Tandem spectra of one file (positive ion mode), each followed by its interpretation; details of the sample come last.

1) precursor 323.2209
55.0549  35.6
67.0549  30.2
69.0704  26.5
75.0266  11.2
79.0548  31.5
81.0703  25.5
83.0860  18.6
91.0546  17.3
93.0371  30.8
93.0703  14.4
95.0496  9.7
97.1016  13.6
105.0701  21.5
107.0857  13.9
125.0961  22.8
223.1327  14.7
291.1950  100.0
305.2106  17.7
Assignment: Composition C19H31O4+; not identified further. (p = 0.99). RT = 16.2 min.
Ranked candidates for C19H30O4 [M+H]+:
methyl 16-methoxy-9-oxoheptadeca-10,12,14-trienoate, COC(=O)CCCCCCCC(=O)C=CC=CC=CC(C)OC (0.06)
not listed (0.94)

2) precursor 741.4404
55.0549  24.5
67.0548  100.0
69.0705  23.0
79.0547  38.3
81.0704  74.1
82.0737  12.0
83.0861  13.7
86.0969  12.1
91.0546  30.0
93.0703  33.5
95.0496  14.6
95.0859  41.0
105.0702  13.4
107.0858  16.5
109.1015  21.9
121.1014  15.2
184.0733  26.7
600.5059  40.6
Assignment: Low-mass fragments fit 95.0859 C7H11+, 81.0704 C6H9+, 67.0548 C5H7+. RT = 16.4 min

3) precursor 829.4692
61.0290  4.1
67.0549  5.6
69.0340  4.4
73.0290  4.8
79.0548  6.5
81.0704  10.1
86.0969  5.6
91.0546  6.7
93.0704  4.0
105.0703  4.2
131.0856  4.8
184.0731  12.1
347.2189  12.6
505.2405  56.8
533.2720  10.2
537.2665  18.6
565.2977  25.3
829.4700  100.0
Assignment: Main product ions: 565.2977 C28H46NaO10+, 537.2665 C26H42NaO10+, 505.2405 C25H38NaO9+. Ion C44H70NaO13+, likely [M+Na]+ of C44H70O13; structure open. (p = 0.76). RT = 16.5 min

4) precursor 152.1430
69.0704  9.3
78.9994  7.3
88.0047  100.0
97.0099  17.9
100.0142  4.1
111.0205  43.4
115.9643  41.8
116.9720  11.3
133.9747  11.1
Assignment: Composition C10H18N+; not identified further. This ion alone may not settle the call. Some main peaks are unassigned, so the spectrum may be mixed. RT = 16.6 min

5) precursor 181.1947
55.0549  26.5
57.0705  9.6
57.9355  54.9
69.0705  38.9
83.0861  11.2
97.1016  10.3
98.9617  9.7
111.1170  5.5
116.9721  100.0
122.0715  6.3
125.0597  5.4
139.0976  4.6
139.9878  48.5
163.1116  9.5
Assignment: Low-mass fragments fit 83.0861 C6H11+, 69.0705 C5H9+, 55.0549 C4H7+. RT = 16.6 min

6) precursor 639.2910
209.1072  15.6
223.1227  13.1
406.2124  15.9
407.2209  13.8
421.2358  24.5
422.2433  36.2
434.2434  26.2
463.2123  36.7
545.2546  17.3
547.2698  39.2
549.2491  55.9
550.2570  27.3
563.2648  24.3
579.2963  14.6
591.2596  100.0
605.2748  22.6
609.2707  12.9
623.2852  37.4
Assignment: Unknown. RT = 16.7 min

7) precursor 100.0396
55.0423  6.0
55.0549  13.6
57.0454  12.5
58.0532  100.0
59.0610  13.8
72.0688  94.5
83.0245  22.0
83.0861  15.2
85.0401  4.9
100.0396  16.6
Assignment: Unknown. RT = 17.1 min

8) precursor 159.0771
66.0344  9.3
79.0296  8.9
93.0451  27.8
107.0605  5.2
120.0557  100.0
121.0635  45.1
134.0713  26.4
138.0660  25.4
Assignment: Low-mass fragments fit 107.0605 C6H7N2+, 93.0451 C5H5N2+, 66.0344 C4H4N+. RT = 17.1 min

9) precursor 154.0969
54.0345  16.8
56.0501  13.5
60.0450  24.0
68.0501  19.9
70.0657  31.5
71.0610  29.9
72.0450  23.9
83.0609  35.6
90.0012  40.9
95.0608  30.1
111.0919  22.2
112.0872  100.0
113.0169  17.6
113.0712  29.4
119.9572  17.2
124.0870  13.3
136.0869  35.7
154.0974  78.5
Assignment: Mass differences fit H2O to 136.0869, CH2O to 124.0870, C2H2O to 112.0872, HNCO to 111.0919. Assigned ions: 136.0869 C7H10N3+, 112.0872 C5H10N3+. Ion C7H12N3O+, likely [M+H]+ of C7H11N3O; structure open. (p = 0.75). RT = 17.4 min.
Ranked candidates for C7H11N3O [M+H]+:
N-Acetylhistamine, CC(=O)NCCc1c[nH]cn1 (0.11)
C=NC=C(N=CC)NC(C)=O (0.03)
not listed (0.86)

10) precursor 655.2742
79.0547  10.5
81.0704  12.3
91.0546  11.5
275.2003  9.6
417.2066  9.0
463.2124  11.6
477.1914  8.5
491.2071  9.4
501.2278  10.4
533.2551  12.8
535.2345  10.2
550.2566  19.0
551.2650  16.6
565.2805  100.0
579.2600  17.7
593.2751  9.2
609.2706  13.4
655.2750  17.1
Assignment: Mass differences fit CH2O2 to 609.2706. Tentative composition C36H39N4O8+. (p = 0.63). RT = 17.5 min

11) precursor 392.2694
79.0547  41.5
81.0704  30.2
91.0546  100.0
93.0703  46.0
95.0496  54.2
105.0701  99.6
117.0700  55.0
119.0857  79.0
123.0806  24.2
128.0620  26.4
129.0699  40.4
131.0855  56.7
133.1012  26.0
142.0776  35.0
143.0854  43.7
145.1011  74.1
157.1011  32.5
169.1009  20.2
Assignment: Low-mass fragments fit 119.0857 C9H11+, 105.0701 C8H9+, 91.0546 C7H7+. RT = 17.7 min

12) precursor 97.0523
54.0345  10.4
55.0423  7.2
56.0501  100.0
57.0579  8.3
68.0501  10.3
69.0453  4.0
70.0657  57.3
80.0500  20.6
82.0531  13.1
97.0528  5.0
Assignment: Low-mass fragments fit 80.0500 C5H6N+, 56.0501 C3H6N+, 54.0345 C3H4N+. RT = 18.5 min

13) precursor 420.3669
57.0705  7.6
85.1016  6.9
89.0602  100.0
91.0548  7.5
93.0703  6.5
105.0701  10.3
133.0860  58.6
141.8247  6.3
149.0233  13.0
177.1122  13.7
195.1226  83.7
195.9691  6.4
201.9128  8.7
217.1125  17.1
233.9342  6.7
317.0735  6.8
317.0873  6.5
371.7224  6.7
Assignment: Tentative composition C23H50NO5+. This ion alone may not settle the call. (p = 0.90). RT = 18.5 min

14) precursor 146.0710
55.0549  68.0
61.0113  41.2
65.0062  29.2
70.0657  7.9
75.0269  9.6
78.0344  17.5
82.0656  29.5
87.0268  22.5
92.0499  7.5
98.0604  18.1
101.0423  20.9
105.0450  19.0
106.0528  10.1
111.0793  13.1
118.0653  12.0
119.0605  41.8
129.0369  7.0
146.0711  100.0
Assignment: Mass differences fit HCN to 119.0605. Low-mass fragments fit 119.0605 C7H7N2+, 82.0656 C5H8N+, 55.0549 C4H7+. RT = 19.3 min

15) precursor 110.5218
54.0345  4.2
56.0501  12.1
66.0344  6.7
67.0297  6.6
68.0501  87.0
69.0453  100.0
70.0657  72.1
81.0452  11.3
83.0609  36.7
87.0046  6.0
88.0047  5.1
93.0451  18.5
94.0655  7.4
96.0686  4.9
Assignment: No annotation. RT = 19.4 min

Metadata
Organism or sample type: Arabidopsis thaliana
Mass spectrometer: Q Exactive
Method: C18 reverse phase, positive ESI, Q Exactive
Setting: far-red enriched light
Genotype: sulfotransferase 2a mutant
Treatment: wounding
Extract: methanol-water (1:1)
Material: leaves
Time: 1 h after wounding
Title: Athaliana WT mutant 0-6h positive mode
MassIVE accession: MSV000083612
